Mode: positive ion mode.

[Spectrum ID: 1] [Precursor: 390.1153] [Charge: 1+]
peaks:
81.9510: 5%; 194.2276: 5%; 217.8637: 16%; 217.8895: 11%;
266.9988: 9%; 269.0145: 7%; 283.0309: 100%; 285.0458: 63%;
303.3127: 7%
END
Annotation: Candidate ion formulas, none certain: C23H20NO3S+ 0.15. tR 861 s.

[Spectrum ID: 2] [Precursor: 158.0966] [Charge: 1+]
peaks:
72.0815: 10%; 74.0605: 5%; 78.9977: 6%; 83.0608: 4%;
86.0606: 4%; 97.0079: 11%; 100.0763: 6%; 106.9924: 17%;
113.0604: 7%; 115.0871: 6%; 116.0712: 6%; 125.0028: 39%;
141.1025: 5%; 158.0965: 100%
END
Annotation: Not annotated. tR 862 s.

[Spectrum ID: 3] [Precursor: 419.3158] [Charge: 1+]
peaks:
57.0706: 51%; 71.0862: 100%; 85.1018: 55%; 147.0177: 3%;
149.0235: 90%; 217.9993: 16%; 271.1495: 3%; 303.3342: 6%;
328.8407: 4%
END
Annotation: C26H43O4+; most likely C26H42O4 as [M+H]+. No structure assigned. tR 862 s.
Candidates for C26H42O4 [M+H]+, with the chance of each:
  Diisononyl phthalate, CC(C)CCCCCCOC(=O)c1ccccc1C(=O)OCCCCCCC(C)C, p=30%
  Bis(3,5,5-trimethylhexyl) phthalate, CC(CCOC(=O)c1ccccc1C(=O)OCCC(C)CC(C)(C)C)CC(C)(C)C, p=5%
  bis(2,4-dimethylheptyl) benzene-1,2-dicarboxylate, CCCC(C)CC(C)COC(=O)c1ccccc1C(=O)OCC(C)CC(C)CCC, p=3%
  other, p=62%
Peak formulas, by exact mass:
  57.0706 = C4H9+
  71.0862 = C5H11+
  85.1018 = C6H13+
  149.0235 = C8H5O3+

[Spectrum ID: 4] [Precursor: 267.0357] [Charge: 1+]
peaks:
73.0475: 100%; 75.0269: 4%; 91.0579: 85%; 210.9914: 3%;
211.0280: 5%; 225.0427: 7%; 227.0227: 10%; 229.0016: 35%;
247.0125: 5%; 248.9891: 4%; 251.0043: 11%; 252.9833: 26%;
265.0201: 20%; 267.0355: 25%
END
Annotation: Likely metal adduct ion. This scan alone may not settle the call. tR 863 s.

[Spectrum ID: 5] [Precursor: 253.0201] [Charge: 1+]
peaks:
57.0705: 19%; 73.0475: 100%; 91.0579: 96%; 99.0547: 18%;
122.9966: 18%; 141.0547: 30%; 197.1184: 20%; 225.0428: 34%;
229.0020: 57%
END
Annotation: Likely iron adduct ion: FeC7H17O4S+. tR 863 s.

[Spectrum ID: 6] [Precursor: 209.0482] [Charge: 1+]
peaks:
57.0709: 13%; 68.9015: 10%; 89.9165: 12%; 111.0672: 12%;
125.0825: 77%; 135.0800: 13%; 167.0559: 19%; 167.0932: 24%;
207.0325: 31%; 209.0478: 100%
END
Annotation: Likely siloxane background ion. This scan alone may not settle the call. tR 863 s.

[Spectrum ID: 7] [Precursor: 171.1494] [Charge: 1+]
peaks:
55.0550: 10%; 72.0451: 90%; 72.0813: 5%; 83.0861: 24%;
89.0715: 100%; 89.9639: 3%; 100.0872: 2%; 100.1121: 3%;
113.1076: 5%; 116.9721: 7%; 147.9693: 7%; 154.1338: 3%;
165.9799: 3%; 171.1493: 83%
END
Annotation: C9H19N2O+; most likely C9H18N2O as [M+H]+. No structure assigned. tR 864 s.
Candidates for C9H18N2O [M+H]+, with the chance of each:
  3-Cyclohexyl-1,1-dimethylurea, CN(C)C(=O)NC1CCCCC1, p=15%
  other, p=85%
Peak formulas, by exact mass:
  55.0550 = C4H7+
  72.0451 = C3H6NO+
  72.0813 = C4H10N+
  83.0861 = C6H11+
  89.0715 = C3H9N2O+
  113.1076 = C6H13N2+
  171.1493 = C9H19N2O+ precursor

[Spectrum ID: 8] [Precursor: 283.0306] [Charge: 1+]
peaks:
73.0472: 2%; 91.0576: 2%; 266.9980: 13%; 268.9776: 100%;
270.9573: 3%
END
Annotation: Likely inorganic or metal-containing ion. tR 866 s.

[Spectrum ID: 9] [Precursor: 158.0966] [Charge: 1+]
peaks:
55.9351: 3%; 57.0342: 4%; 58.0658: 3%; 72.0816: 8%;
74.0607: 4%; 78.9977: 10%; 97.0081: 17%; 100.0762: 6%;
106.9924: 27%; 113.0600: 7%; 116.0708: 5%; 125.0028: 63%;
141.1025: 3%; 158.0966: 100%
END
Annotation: No annotation. tR 867 s.

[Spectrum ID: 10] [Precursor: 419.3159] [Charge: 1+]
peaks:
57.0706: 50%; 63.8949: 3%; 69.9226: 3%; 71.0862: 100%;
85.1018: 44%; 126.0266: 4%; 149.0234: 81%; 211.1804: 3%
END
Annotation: C26H43O4+; most likely C26H42O4 as [M+H]+. No structure assigned. Class: Benzene and substituted derivatives. tR 868 s.
Candidates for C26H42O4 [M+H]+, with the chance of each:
  Diisononyl phthalate, CC(C)CCCCCCOC(=O)c1ccccc1C(=O)OCCCCCCC(C)C, p=30%
  Bis(3,5,5-trimethylhexyl) phthalate, CC(CCOC(=O)c1ccccc1C(=O)OCCC(C)CC(C)(C)C)CC(C)(C)C, p=5%
  bis(2,4-dimethylheptyl) benzene-1,2-dicarboxylate, CCCC(C)CC(C)COC(=O)c1ccccc1C(=O)OCC(C)CC(C)CCC, p=3%
  other, p=62%
Peak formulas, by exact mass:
  57.0706 = C4H9+
  71.0862 = C5H11+
  85.1018 = C6H13+
  149.0234 = C8H5O3+

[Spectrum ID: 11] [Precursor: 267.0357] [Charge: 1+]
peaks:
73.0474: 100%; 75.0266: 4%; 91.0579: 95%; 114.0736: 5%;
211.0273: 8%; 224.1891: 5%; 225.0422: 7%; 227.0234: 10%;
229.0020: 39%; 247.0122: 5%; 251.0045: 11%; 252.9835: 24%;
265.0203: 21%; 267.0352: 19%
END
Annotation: Likely metal adduct ion. This scan alone may not settle the call. tR 868 s.

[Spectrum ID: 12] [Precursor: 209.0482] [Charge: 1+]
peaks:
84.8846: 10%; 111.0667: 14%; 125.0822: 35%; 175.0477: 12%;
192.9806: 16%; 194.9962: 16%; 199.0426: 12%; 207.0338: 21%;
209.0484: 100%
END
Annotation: Likely siloxane background ion. This scan alone may not settle the call. tR 868 s.

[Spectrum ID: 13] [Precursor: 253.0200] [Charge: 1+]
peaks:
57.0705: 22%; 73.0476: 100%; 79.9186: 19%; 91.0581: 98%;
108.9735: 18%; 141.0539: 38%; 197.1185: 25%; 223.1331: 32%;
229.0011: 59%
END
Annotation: Likely siloxane background ion. This scan alone may not settle the call. tR 869 s.

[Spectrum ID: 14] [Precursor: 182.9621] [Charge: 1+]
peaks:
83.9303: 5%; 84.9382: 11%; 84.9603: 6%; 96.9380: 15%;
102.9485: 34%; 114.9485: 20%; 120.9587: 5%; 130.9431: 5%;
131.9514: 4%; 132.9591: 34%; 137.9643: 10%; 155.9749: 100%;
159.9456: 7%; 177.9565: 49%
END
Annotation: Likely inorganic or metal-containing ion. tR 869 s.

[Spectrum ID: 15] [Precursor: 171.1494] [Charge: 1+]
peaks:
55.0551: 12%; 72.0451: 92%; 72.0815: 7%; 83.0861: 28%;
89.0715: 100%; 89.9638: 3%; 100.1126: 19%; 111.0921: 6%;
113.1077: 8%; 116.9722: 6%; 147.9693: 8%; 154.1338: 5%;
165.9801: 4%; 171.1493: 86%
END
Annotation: C9H19N2O+; most likely C9H18N2O as [M+H]+. No structure assigned. tR 869 s.
Candidates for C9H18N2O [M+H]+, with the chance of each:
  3-Cyclohexyl-1,1-dimethylurea, CN(C)C(=O)NC1CCCCC1, p=15%
  other, p=85%
Peak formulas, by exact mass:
  55.0551 = C4H7+
  72.0451 = C3H6NO+
  72.0815 = C4H10N+
  83.0861 = C6H11+
  89.0715 = C3H9N2O+
  100.1126 = C6H14N+
  111.0921 = C6H11N2+
  113.1077 = C6H13N2+
  171.1493 = C9H19N2O+ precursor

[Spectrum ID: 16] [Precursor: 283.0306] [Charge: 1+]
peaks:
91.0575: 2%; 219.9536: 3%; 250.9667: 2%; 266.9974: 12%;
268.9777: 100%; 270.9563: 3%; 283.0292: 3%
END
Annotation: Likely inorganic or metal-containing ion. tR 871 s.

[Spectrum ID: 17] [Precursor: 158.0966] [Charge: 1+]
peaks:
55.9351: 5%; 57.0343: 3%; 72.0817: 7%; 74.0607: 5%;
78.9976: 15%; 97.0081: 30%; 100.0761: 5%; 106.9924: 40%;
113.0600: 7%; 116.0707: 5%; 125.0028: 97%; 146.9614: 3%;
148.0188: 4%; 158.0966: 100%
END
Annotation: Composition C11H12N+; not identified further. This scan alone may not settle the call. Some main peaks are unassigned, so the spectrum may be mixed. tR 873 s.

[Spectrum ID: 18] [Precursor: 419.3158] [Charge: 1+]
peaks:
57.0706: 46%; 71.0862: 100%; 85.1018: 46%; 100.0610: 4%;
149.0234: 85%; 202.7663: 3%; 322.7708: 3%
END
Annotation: C26H43O4+; most likely C26H42O4 as [M+H]+. No structure assigned. Class: Benzene and substituted derivatives. tR 873 s.
Candidates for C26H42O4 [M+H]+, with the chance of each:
  Diisononyl phthalate, CC(C)CCCCCCOC(=O)c1ccccc1C(=O)OCCCCCCC(C)C, p=30%
  Bis(3,5,5-trimethylhexyl) phthalate, CC(CCOC(=O)c1ccccc1C(=O)OCCC(C)CC(C)(C)C)CC(C)(C)C, p=5%
  bis(2,4-dimethylheptyl) benzene-1,2-dicarboxylate, CCCC(C)CC(C)COC(=O)c1ccccc1C(=O)OCC(C)CC(C)CCC, p=3%
  other, p=62%
Peak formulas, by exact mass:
  57.0706 = C4H9+
  71.0862 = C5H11+
  85.1018 = C6H13+
  149.0234 = C8H5O3+

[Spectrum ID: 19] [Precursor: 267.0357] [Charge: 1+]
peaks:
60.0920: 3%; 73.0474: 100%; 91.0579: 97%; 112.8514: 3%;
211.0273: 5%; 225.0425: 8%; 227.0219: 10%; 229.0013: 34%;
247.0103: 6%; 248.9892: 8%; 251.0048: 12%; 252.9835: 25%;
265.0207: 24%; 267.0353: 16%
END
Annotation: Likely metal adduct ion. This scan alone may not settle the call. tR 873 s.

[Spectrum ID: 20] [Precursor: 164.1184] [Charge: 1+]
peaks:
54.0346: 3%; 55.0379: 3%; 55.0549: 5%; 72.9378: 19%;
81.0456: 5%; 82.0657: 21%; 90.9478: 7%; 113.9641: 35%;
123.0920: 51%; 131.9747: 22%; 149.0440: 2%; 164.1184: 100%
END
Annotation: Composition C9H14N3+; not identified further. This scan alone may not settle the call. tR 874 s.

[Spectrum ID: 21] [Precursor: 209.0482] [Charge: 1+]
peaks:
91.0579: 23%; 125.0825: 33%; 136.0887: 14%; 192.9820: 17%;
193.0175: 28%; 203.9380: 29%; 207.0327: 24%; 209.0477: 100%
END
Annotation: Likely metal adduct ion. This scan alone may not settle the call. tR 874 s.

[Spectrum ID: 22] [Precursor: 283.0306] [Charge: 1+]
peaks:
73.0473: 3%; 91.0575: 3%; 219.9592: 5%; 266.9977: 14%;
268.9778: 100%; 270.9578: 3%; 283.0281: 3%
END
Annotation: Likely inorganic or metal-containing ion. tR 876 s.

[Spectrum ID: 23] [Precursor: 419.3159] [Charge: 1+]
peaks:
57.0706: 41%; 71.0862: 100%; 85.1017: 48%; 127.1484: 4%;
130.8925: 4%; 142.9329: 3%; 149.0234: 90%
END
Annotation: C26H43O4+; most likely C26H42O4 as [M+H]+. No structure assigned. Class: Benzene and substituted derivatives. tR 878 s.
Candidates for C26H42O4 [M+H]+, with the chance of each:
  Diisononyl phthalate, CC(C)CCCCCCOC(=O)c1ccccc1C(=O)OCCCCCCC(C)C, p=30%
  Bis(3,5,5-trimethylhexyl) phthalate, CC(CCOC(=O)c1ccccc1C(=O)OCCC(C)CC(C)(C)C)CC(C)(C)C, p=5%
  bis(2,4-dimethylheptyl) benzene-1,2-dicarboxylate, CCCC(C)CC(C)COC(=O)c1ccccc1C(=O)OCC(C)CC(C)CCC, p=3%
  other, p=62%
Peak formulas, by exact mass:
  57.0706 = C4H9+
  71.0862 = C5H11+
  85.1017 = C6H13+
  127.1484 = C9H19+
  149.0234 = C8H5O3+

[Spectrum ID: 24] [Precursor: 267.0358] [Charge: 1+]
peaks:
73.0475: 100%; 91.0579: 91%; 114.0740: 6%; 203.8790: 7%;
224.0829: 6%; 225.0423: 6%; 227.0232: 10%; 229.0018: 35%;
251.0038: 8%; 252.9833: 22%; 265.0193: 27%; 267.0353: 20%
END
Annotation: Likely inorganic or metal-containing ion. This scan alone may not settle the call. tR 879 s.

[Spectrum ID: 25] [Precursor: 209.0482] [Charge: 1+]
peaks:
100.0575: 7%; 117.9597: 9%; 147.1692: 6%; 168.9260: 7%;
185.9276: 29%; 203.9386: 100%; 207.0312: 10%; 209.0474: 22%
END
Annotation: Likely inorganic or metal-containing ion. tR 879 s.

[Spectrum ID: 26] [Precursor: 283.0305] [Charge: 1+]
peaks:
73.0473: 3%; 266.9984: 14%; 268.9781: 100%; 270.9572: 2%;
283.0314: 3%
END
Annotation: Likely inorganic or metal-containing ion. tR 882 s.

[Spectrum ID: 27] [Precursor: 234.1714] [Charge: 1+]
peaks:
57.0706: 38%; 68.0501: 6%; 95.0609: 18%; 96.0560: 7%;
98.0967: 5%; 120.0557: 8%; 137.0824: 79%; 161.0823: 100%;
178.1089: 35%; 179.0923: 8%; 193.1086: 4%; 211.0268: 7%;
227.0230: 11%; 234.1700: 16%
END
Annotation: C12H20N5+; most likely C12H19N5 as [M+H]+. No structure assigned. tR 882 s.
Peak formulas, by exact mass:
  57.0706 = C4H9+
  68.0501 = C4H6N+
  95.0609 = C5H7N2+
  96.0560 = C4H6N3+
  98.0967 = C6H12N+
  120.0557 = C6H6N3+
  137.0824 = C6H9N4+
  161.0823 = C8H9N4+
  178.1089 = C8H12N5+
  234.1700 = C12H20N5+ precursor

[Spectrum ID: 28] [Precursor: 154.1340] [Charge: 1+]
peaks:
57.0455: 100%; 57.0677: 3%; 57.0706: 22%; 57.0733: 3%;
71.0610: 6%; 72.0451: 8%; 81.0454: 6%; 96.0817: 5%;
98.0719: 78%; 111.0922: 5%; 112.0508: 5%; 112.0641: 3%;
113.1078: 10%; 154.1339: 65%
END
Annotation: C8H16N3+; most likely C8H15N3 as [M+H]+. No structure assigned. tR 883 s.
Peak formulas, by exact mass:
  57.0455 = C2H5N2+
  57.0706 = C4H9+
  71.0610 = C3H7N2+
  81.0454 = C4H5N2+
  96.0817 = C6H10N+
  98.0719 = C4H8N3+
  111.0922 = C6H11N2+
  113.1078 = C6H13N2+
  154.1339 = C8H16N3+ precursor

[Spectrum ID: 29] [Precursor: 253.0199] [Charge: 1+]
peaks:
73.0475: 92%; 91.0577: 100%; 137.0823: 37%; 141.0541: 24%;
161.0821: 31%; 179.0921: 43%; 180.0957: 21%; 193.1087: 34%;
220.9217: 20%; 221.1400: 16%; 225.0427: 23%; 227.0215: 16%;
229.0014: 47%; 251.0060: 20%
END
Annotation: Likely iron adduct ion: FeC7H17O4S+. This scan alone may not settle the call. tR 883 s.

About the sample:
Instrument: Q Exactive HF
Preparation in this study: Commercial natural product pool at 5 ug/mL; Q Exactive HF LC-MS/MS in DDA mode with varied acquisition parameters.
This injection: material: commercial natural products pool; dose: 5 ug/mL; method: DDA, apex trigger off
Dataset: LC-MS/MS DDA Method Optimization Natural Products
